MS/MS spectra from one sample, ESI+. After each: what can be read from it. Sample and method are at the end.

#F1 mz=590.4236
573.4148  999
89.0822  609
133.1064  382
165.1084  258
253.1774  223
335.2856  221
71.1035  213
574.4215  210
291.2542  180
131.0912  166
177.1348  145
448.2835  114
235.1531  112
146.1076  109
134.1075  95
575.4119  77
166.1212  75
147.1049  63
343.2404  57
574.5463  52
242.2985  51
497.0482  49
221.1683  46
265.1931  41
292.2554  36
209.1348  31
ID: Best ion formula, uncertain: C31H60NO9+. This scan alone may not settle the call. Retention time: 2.5 min.

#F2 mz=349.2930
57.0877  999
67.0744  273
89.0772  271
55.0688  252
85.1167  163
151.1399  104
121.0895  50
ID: Ion formula C19H41O5+; adduct and structure open. This scan alone may not settle the call. Much of the strong signal is not assigned to this ion. Retention time: 2.5 min.

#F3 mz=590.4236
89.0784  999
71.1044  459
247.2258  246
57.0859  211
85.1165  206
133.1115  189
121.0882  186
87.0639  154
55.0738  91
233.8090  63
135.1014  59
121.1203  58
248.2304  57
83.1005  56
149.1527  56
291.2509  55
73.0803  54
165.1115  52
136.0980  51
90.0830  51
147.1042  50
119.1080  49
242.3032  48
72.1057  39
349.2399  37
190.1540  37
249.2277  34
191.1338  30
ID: Best ion formula, uncertain: C31H60NO9+. This scan alone may not settle the call. Much of the strong signal is not assigned to this ion. Retention time: 2.5 min.

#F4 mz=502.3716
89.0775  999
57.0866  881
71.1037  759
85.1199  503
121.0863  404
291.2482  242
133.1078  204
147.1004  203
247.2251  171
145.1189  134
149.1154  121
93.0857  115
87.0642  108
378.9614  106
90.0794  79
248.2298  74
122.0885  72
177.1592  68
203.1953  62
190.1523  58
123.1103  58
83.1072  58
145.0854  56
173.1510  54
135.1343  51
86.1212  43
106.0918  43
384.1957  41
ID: Best ion formula, uncertain: C27H52NO7+. This scan alone may not settle the call. Much of the strong signal is not assigned to this ion. Retention time: 2.6 min.

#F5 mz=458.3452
89.0471  999
315.1672  784
133.0712  546
121.0511  468
209.1050  368
165.0783  346
71.0741  277
316.1691  237
227.1111  232
291.2175  190 C15H31O5+
87.0293  180
248.1899  141
177.0997  136
163.0899  131
441.3015  127
442.3078  117
85.0868  116
247.1873  106 C13H27O4+
127.1334  102
163.0562  98
149.0804  96 C6H13O4+
136.9473  95
272.1532  79
238.1593  59 C17H20N+
165.1327  54
178.0949  53
166.0806  50
57.0574  49
ID: Best ion formula, uncertain: C25H48NO6+. This ion alone may not settle the call. Retention time: 2.6 min.

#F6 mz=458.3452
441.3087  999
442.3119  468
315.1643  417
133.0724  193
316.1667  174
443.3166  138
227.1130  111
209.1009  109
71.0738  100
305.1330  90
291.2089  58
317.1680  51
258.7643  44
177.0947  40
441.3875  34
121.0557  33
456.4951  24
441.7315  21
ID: Best ion formula, uncertain: C25H48NO6+. This ion alone may not settle the call. Retention time: 2.6 min.

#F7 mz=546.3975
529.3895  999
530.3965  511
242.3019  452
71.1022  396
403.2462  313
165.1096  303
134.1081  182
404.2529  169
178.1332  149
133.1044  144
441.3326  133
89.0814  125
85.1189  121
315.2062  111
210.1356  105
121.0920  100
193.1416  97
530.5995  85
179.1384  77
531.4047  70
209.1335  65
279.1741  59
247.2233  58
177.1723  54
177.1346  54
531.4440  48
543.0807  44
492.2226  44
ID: Ion formula C29H56NO8+; adduct and structure open. This scan alone may not settle the call. Retention time: 2.6 min.

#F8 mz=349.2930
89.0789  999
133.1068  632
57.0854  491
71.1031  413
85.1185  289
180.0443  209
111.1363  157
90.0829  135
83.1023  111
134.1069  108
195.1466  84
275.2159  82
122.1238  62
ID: Ion formula C19H41O5+; adduct and structure open. This scan alone may not settle the call. Much of the strong signal is not assigned to this ion. Retention time: 2.5 min.

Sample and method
Organism or sample type: Antarctic bacteria
Mass spectrometer: Agilent QTOF
Run details: treatment: sodium nitroprusside (SNP)
Project: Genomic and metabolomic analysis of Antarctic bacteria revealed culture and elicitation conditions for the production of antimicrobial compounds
Tags: Metabolome, Antarctic, Bacteria
